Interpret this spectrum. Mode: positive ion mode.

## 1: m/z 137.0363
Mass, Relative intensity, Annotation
57.0701, 10, C4H9+ loss of C2HKO
67.0543, 9, C5H7+ loss of CH3KO
69.0700, 5, C5H9+ loss of CHKO
79.0543, 3, 
81.0698, 100, C6H9+ loss of HKO
90.9477, 4, 
93.0701, 5, 
95.0854, 98, 
109.1012, 8, 
119.0602, 4, 
Result: Ion formula probably C6H10KO+. This ion alone may not settle the call. Confidence 0.71. tR 5.6 min.

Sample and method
Organism or sample type: Homo sapiens
Preparation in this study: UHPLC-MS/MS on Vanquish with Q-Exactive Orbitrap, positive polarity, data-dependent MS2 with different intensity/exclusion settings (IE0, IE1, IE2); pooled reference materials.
Material: cord serum
Method: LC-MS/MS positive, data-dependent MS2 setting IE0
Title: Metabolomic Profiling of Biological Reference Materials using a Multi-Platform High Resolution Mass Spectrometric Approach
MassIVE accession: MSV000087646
